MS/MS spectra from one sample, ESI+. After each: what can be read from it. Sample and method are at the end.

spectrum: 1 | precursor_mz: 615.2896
247.1125 (100); 229.1505 (25) (C10H21N4S+); 129.1017 (24) (C6H13N2O+); 240.1291 (21); 258.1087 (17); 369.1649 (16)
386.1650 (15); 209.0889 (14) (C5H13N4O5+); 215.1400 (13) (C10H19N2O3+); 248.1216 (13); 360.1340 (13); 466.2508 (12)
340.1966 (11); 195.1019 (10); 148.0613 (9); 370.1733 (9); 339.2028 (9); 351.1693 (9)
216.1405 (9); 333.1526 (8); 222.1257 (8); 84.0803 (8) (C5H10N+); 323.1651 (7); 275.1266 (7)
340.7813 (7); 244.1736 (7) (C13H26NOS+); 213.0959 (6); 487.2621 (6)
Annotation: C26H43N6O9S+; most likely C26H42N6O9S as [M+H]+. No structure assigned. Class: Polypeptides. This scan alone may not settle the call. Estimated probability 0.83. tR 123 s.
Chance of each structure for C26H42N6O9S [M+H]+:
CSCCC(NC(=O)C1CCCN1C(=O)C(CCC(=O)O)NC(=O)C(CCCCN)NC(=O)C1CCC(=O)N1)C(=O)O (in silico): 0.19
other: 0.81

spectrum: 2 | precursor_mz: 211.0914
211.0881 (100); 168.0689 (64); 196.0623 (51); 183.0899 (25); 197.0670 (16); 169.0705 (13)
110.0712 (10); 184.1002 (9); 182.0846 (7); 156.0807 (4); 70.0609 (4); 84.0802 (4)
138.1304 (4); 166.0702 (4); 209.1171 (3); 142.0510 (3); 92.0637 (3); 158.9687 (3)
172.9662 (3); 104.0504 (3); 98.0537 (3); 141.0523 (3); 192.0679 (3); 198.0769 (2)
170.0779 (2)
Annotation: Best ion formula, uncertain: C10H15N2OS+. Another ion of the same compound would help confirm this. Some main peaks are unassigned, so the spectrum may be mixed. tR 104 s.

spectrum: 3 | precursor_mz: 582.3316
215.1398 (100) (C10H19N2O3+); 129.1022 (44) (C6H13N2O+); 582.3243 (34) (C26H44N7O8+ precursor); 240.1370 (27); 84.0788 (15); 351.1611 (15) (C11H23N6O7+)
343.2434 (14) (C15H31N6O3+); 216.1350 (13) (C9H18N3O3+); 195.0751 (11) (C9H11N2O3+); 244.1310 (11); 368.1852 (10); 369.1906 (10)
221.0813 (8); 465.2311 (8) (C22H33N4O7+); 529.9150 (7); 181.0812 (7); 155.0866 (7) (C12H11+); 230.1184 (7)
111.0925 (7) (C6H11N2+); 167.0817 (7) (C8H11N2O2+); 261.0894 (6); 441.1857 (6); 536.3317 (6); 186.0815 (6)
224.8789 (6); 325.1548 (6); 342.1701 (6); 224.0767 (6)
Annotation: C26H44N7O8+; most likely C26H43N7O8 as [M+H]+. No structure assigned. This scan alone may not settle the call. Estimated probability 0.91. tR 110 s.
Chance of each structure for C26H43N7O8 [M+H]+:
CC(C)C(NC(=O)C1CCCN1C(=O)C(CCCCN)NC(=O)C(CCC(N)=O)NC(=O)C1CCC(=O)N1)C(=O)O (in silico): 0.15
other: 0.85

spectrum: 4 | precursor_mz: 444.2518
244.1291 (100) (C10H18N3O4+); 230.1141 (95) (C9H16N3O4+); 147.0768 (50) (C5H11N2O3+); 169.1353 (32) (C9H17N2O+); 227.1051 (25); 173.1275 (25) (C8H17N2O2+)
197.1308 (18) (C15H17+); 86.0969 (17) (C5H12N+); 213.0953 (17); 231.1161 (14); 70.0608 (13); 201.1251 (13)
185.1672 (12); 326.1689 (11); 246.1324 (11); 130.0480 (9); 245.1349 (8); 185.0832 (8) (C10H9N4+)
101.0682 (8); 198.1279 (8) (C14H16N+); 203.1020 (7) (C8H15N2O4+); 202.1251 (7); 280.1603 (6) (C9H22N5O5+); 305.1690 (6) (C13H25N2O6+)
170.1359 (6); 228.1151 (6) (C13H14N3O+); 229.1203 (6); 232.1172 (5)
Annotation: C19H34N5O7+; most likely C19H33N5O7 as [M+H]+. No structure assigned. Estimated probability 0.89. tR 114 s.
Chance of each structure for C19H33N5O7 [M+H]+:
CCC(C)C(NC(=O)C(N)CO)C(=O)N1CCCC1C(=O)NC(CCC(N)=O)C(=O)O (in silico): 0.09
CC(C)CC(NC(=O)C(N)CO)C(=O)N1CCCC1C(=O)NC(CCC(N)=O)C(=O)O (in silico): 0.06
other: 0.85

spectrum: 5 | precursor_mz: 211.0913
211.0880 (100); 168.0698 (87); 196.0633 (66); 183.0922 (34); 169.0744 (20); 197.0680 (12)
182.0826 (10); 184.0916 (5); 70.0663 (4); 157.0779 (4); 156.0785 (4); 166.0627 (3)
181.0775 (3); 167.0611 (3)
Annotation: Best ion formula, uncertain: C10H15N2OS+. Another ion of the same compound would help confirm this. tR 108 s.

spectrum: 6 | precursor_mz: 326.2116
213.1265 (100) (C15H17O+); 116.0719 (16) (C5H10NO2+); 70.0642 (13) (C4H8N+); 214.1322 (8); 190.0261 (7); 183.1436 (6)
215.1355 (6); 120.0835 (6); 219.0770 (5); 146.0312 (5); 229.1495 (5); 130.1074 (4)
184.1134 (4) (C13H14N+); 198.0768 (4) (C9H12NO4+); 304.1345 (4); 94.0682 (4); 237.1431 (4); 253.1373 (4)
72.0758 (4); 111.0765 (4); 261.0796 (4); 98.0663 (3); 141.0674 (3); 153.0615 (3)
167.1523 (3); 201.1205 (3); 272.1634 (3); 125.1035 (3)
Annotation: C16H28N3O4+; most likely C16H27N3O4 as [M+H]+. No structure assigned. This scan alone may not settle the call. Estimated probability 0.73. tR 118 s.
Chance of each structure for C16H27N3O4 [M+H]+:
Ile-Pro-Pro, CCC(C)C(N)C(=O)N1CCCC1C(=O)N1CCCC1C(=O)O: 0.25
Leu-Pro-Pro, CC(C)CC(N)C(=O)N1CCCC1C(=O)N1CCCC1C(=O)O: 0.23
other: 0.52

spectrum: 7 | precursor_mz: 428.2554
244.1314 (100) (C10H18N3O4+); 147.0789 (34); 227.1067 (16) (C15H15O2+); 245.1348 (14); 157.1329 (11) (C8H17N2O+); 70.0654 (10) (C4H8N+)
217.1266 (10); 130.0489 (9) (C5H8NO3+); 314.1660 (7); 233.0725 (7) (C15H9N2O+); 251.1510 (6); 183.1504 (5) (C10H19N2O+)
215.1418 (5) (C15H19O+); 86.0959 (5) (C5H12N+); 198.1216 (5); 226.1207 (5); 181.0986 (4) (C9H13N2O2+); 180.0964 (4) (C5H14N3O4+)
197.1356 (4); 209.0985 (3); 246.1366 (3); 148.0807 (3); 84.0392 (3); 158.0858 (3)
218.1345 (3); 125.0749 (3); 211.1443 (3); 315.1708 (3)
Annotation: C19H34N5O6+; most likely C19H33N5O6 as [M+H]+. No structure assigned. This scan alone may not settle the call. Estimated probability 0.78. tR 115 s.
Chance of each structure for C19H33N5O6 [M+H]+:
CCC(C)C(NC(=O)C(C)N)C(=O)N1CCCC1C(=O)NC(CCC(N)=O)C(=O)O (in silico): 0.09
CC(C)CC(NC(=O)C(C)N)C(=O)N1CCCC1C(=O)NC(CCC(N)=O)C(=O)O (in silico): 0.06
other: 0.85

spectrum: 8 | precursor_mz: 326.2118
213.1252 (100); 70.0657 (17) (C4H8N+); 183.1505 (13) (C10H19N2O+); 86.0968 (12) (C5H12N+); 116.0721 (11) (C5H10NO2+); 185.1635 (9) (C10H21N2O+)
164.0393 (7); 172.0401 (6) (C10H6NO2+); 214.1325 (6) (C13H16N3+); 229.1530 (6) (C11H21N2O3+ (loss of C5H7NO)); 211.1460 (6) (C11H19N2O2+); 192.0326 (5)
148.0252 (5); 303.0129 (5); 107.0495 (5) (C7H7O+); 144.0583 (5); 146.0349 (5) (C7H4N3O+); 167.1109 (5)
70.9922 (5); 130.0604 (5) (C4H8N3O2+); 84.0451 (4) (C4H6NO+); 98.0601 (4) (C5H8NO+); 128.0580 (4); 231.1062 (4)
262.1106 (4); 127.0502 (4) (C5H7N2O2+); 190.0282 (4); 273.1739 (4)
Annotation: Best ion formula, uncertain: C16H28N3O4+. This scan alone may not settle the call. Estimated probability 0.80. tR 116 s.
Chance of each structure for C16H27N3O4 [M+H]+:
Ile-Pro-Pro, CCC(C)C(N)C(=O)N1CCCC1C(=O)N1CCCC1C(=O)O: 0.25
Leu-Pro-Pro, CC(C)CC(N)C(=O)N1CCCC1C(=O)N1CCCC1C(=O)O: 0.24
other: 0.51

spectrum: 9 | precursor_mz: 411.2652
213.1249 (100); 214.1264 (13); 171.1498 (12) (C9H19N2O+); 244.1286 (11) (C10H18N3O4+); 70.0631 (7); 116.0718 (6) (C5H10NO2+)
147.0802 (5) (C10H11O+); 199.1437 (3)
Annotation: [M+H]+ of C20H34N4O5; a weak lead is CC(C)C(N)C(=O)NC(C(=O)N1CCCC1C(=O)N1CCCC1C(=O)O)C(C)C or something close to it. Class: Polypeptides. Estimated probability 0.69. tR 118 s.
Chance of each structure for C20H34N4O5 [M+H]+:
CC(C)C(N)C(=O)NC(C(=O)N1CCCC1C(=O)N1CCCC1C(=O)O)C(C)C: 0.69
other: 0.31

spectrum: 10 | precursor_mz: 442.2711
230.1156 (100); 213.0890 (20); 185.1661 (14) (C10H21N2O+); 231.1174 (13); 86.0972 (11) (C5H12N+); 215.1422 (5) (C15H19O+)
70.0655 (5) (C4H8N+); 173.1328 (5) (C13H17+); 244.1334 (4); 147.0765 (4); 133.0656 (4); 227.1095 (3)
169.1350 (3); 214.0915 (3); 188.0729 (3)
Annotation: C20H36N5O6+; most likely C20H35N5O6 as [M+H]+. No structure assigned. Estimated probability 0.84. tR 108 s.
Chance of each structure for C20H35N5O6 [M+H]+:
CCC(C)C(N)C(=O)NC(C(=O)N1CCCC1C(=O)NC(CC(N)=O)C(=O)O)C(C)C (in silico): 0.06
CC(C)CC(N)C(=O)NC(C(=O)N1CCCC1C(=O)NC(CC(N)=O)C(=O)O)C(C)C (in silico): 0.04
other: 0.90

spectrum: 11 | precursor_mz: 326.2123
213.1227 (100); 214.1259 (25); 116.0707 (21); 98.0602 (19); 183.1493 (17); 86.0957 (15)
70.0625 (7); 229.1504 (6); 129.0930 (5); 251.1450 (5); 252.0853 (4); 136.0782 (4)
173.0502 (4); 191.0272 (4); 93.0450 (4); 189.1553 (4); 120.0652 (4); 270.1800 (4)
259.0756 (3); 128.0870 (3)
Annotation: Best ion formula, uncertain: C21H28NO2+. This scan alone may not settle the call. Some main peaks are unassigned, so the spectrum may be mixed. tR 108 s.

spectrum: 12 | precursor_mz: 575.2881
428.2120 (100); 217.1328 (80) (C13H17N2O+); 331.1610 (62); 245.1292 (51) (C14H17N2O2+); 120.0808 (43) (C8H10N+); 226.1192 (38) (C10H16N3O3+)
198.1229 (36) (C9H16N3O2+); 234.1051 (23) (C15H12N3+); 323.1739 (20); 70.0592 (19); 227.1052 (18); 470.2378 (15) (C24H32N5O5+)
215.1378 (15) (C10H19N2O3+); 429.2175 (15); 121.0869 (14); 246.1327 (13); 342.1837 (12); 516.8797 (12)
218.1397 (11); 314.1276 (11); 318.0973 (11) (C16H16NO6+); 261.1176 (10); 216.1247 (10); 266.1506 (10) (C13H20N3O3+)
478.1869 (10); 229.1240 (9); 244.1274 (9); 187.1088 (9) (C8H15N2O3+)
Annotation: [M+H]+ of C27H38N6O8; a weak lead is NC(=O)CCC(NC(=O)C1CCCN1C(=O)C1CCCN1C(=O)C(N)Cc1ccccc1)C(=O)NC(CO)C(=O)O or something close to it. This scan alone may not settle the call. Estimated probability 0.64. tR 117 s.
Chance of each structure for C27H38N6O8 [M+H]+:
NC(=O)CCC(NC(=O)C1CCCN1C(=O)C1CCCN1C(=O)C(N)Cc1ccccc1)C(=O)NC(CO)C(=O)O: 0.64
other: 0.36

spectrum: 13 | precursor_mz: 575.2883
217.1302 (100) (C8H17N4O3+); 428.2118 (72); 331.1604 (69); 245.1286 (61) (C14H17N2O2+); 226.1183 (31) (C10H16N3O3+); 234.1039 (29) (C15H12N3+)
216.1004 (28); 120.0779 (25) (C3H10N3O2+); 314.1342 (25); 227.0976 (19) (C5H15N4O6+); 429.2276 (17); 359.2148 (17)
195.1143 (15) (C10H15N2O2+); 229.1586 (14) (C16H21O+); 121.0868 (14) (C5H13O3+); 332.1629 (14); 70.0608 (13); 98.0600 (12) (C5H8NO+)
264.1888 (12) (C11H26N3O4+); 235.2134 (11) (C10H27N4O2+); 244.1426 (11); 470.2328 (11) (C25H32N3O6+); 74.0589 (11) (C3H8NO+); 277.1005 (10)
171.1102 (10); 225.1279 (10); 365.1831 (10); 498.1983 (10) (C24H28N5O7+ (loss of C3H11NO))
Annotation: [M+H]+ of C27H38N6O8; a weak lead is NC(=O)CCC(NC(=O)C1CCCN1C(=O)C1CCCN1C(=O)C(N)Cc1ccccc1)C(=O)NC(CO)C(=O)O or something close to it. This scan alone may not settle the call. Estimated probability 0.68. tR 119 s.
Chance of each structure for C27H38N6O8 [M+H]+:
NC(=O)CCC(NC(=O)C1CCCN1C(=O)C1CCCN1C(=O)C(N)Cc1ccccc1)C(=O)NC(CO)C(=O)O: 0.68
other: 0.32

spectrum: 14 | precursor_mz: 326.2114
213.1255 (100); 116.0692 (27) (C5H10NO2+); 70.0653 (21) (C4H8N+); 185.1615 (12); 226.1239 (10) (C15H16NO+); 229.1508 (9)
183.1454 (9); 214.1269 (8); 141.0297 (8) (C5H5N2O3+); 139.0610 (6); 195.0975 (6); 94.0622 (6)
248.0936 (6); 86.0957 (6) (C5H12N+); 211.0958 (6) (C11H15O4+); 235.1159 (6); 260.1743 (6) (C15H22N3O+ (loss of CH6O3)); 124.0507 (5) (C5H6N3O+)
102.0704 (5); 163.0531 (5) (C13H7+); 169.1055 (5); 227.1218 (5); 128.0365 (5); 231.1258 (5)
253.1489 (5); 152.0775 (5); 323.1765 (5); 67.0529 (5) (C5H7+)
Annotation: C16H28N3O4+; most likely C16H27N3O4 as [M+H]+. No structure assigned. This scan alone may not settle the call. Estimated probability 0.76. tR 120 s.
Chance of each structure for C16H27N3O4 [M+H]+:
Ile-Pro-Pro, CCC(C)C(N)C(=O)N1CCCC1C(=O)N1CCCC1C(=O)O: 0.25
Leu-Pro-Pro, CC(C)CC(N)C(=O)N1CCCC1C(=O)N1CCCC1C(=O)O: 0.25
other: 0.50

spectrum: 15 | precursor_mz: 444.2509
244.1298 (100) (C10H18N3O4+); 173.1303 (24) (C8H17N2O2+); 147.0794 (22) (C10H11O+); 231.0990 (18); 245.1263 (14) (C9H17N4O4+); 227.0997 (12) (C5H15N4O6+)
230.1108 (9); 148.0795 (6); 197.1271 (6); 70.0626 (5); 185.0920 (5) (C8H13N2O3+); 228.1024 (5)
212.1048 (5); 229.1583 (4) (C16H21O+); 232.1053 (4); 263.1125 (4) (C11H19O7+); 129.0995 (4); 284.0846 (3)
84.0451 (3); 130.0578 (3); 86.0939 (3); 213.0866 (3); 361.7077 (3)
Annotation: C19H34N5O7+; most likely C19H33N5O7 as [M+H]+. No structure assigned. This scan alone may not settle the call. Estimated probability 0.73. tR 119 s.
Chance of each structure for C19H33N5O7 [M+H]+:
CC(C)C(NC(=O)C(N)C(C)O)C(=O)N1CCCC1C(=O)NC(CCC(N)=O)C(=O)O (in silico): 0.06
CCC(C)C(NC(=O)C(N)CO)C(=O)N1CCCC1C(=O)NC(CCC(N)=O)C(=O)O (in silico): 0.04
other: 0.90

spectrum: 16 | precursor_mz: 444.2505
230.1144 (100) (C9H16N3O4+); 244.1299 (76) (C10H18N3O4+); 231.0979 (74) (C9H15N2O5+); 227.1047 (44); 70.0662 (38) (C4H8N+); 169.1380 (29)
147.0787 (28); 185.1626 (22); 263.1053 (22); 86.0945 (22) (C5H12N+); 245.1219 (20) (C9H17N4O4+); 173.1295 (18) (C8H17N2O2+)
213.0986 (17); 102.0575 (17); 235.1246 (17) (C16H15N2+); 214.0899 (14); 116.0746 (13); 110.0712 (13) (C5H8N3+)
251.1548 (11) (C17H19N2+); 124.0932 (11); 265.0752 (10) (C7H13N4O7+); 223.1431 (10) (C12H19N2O2+); 229.1450 (10); 148.0795 (10)
98.0601 (10) (C5H8NO+); 197.1271 (9); 261.1263 (9); 304.1346 (9)
Annotation: C19H34N5O7+; most likely C19H33N5O7 as [M+H]+. No structure assigned. This scan alone may not settle the call. Estimated probability 0.82. tR 117 s.
Chance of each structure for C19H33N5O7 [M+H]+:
CC(C)C(NC(=O)C1CCCN1C(=O)C(NC(=O)C(N)CCC(N)=O)C(C)O)C(=O)O (in silico): 0.11
other: 0.89

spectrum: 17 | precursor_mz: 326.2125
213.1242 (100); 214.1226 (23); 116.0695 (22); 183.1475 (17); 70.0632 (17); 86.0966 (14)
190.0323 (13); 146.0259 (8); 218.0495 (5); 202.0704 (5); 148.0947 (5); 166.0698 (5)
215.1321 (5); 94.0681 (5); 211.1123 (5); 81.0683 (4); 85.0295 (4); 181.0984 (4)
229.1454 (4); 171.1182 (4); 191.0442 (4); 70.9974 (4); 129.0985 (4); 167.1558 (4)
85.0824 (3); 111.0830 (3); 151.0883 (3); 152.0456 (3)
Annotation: Best ion formula, uncertain: C21H28NO2+. This scan alone may not settle the call. Some main peaks are unassigned, so the spectrum may be mixed. tR 110 s.

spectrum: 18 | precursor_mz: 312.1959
213.1236 (100) (C10H17N2O3+ (loss of C5H9NO)); 116.0732 (21); 70.0667 (16) (C4H8N+); 98.0598 (10) (C5H8NO+); 110.0748 (10); 169.1367 (9)
214.1199 (9); 204.0778 (7); 244.1263 (7) (C10H18N3O4+ (loss of C5H8)); 217.1093 (6); 176.0560 (6); 185.0829 (6)
156.0724 (5); 209.0152 (5); 251.1139 (5); 177.0893 (5); 245.0901 (5); 199.1184 (5)
91.0572 (4); 207.1212 (4); 235.1172 (4); 170.1343 (4); 187.1176 (4); 70.9652 (4)
245.1799 (4); 188.1479 (4); 253.1279 (4); 294.1026 (4)
Annotation: [M+H]+ of C15H25N3O4; a weak lead is Val-pro-pro, CC(C)C(N)C(=O)N1CCCC1C(=O)N1CCCC1C(=O)O or something close to it. This scan alone may not settle the call. Estimated probability 0.57. tR 111 s.
Chance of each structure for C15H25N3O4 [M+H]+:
Val-pro-pro, CC(C)C(N)C(=O)N1CCCC1C(=O)N1CCCC1C(=O)O: 0.27
CCCC(N)C(=O)N1CCCC1C(=O)N1CCCC1C(=O)O (in silico): 0.03
other: 0.70

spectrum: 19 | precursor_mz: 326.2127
213.1246 (100) (C10H17N2O3+); 116.0704 (18) (C5H10NO2+); 70.0651 (15) (C4H8N+); 86.0965 (11) (C5H12N+); 183.1489 (8) (C10H19N2O+); 214.1306 (6)
229.1508 (6); 98.0599 (5) (C5H8NO+); 190.0323 (4); 185.1699 (4); 215.1357 (3); 172.0399 (3)
Annotation: [M+H]+ of C16H27N3O4; a weak lead is Ile-Pro-Pro, CCC(C)C(N)C(=O)N1CCCC1C(=O)N1CCCC1C(=O)O or something close to it. Class: Polypeptides. Estimated probability 0.51. tR 125 s.
Chance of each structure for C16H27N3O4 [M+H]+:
Ile-Pro-Pro, CCC(C)C(N)C(=O)N1CCCC1C(=O)N1CCCC1C(=O)O: 0.32
Leu-Pro-Pro, CC(C)CC(N)C(=O)N1CCCC1C(=O)N1CCCC1C(=O)O: 0.26
other: 0.42

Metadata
Sample origin: Pseudomonas aeruginosa
Acquired on: microTOF LC
Extract: ethyl acetate/methanol
Genotype: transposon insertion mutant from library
Strain: PA14
Dataset: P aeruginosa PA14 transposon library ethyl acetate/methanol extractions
Keywords: proteomics
MassIVE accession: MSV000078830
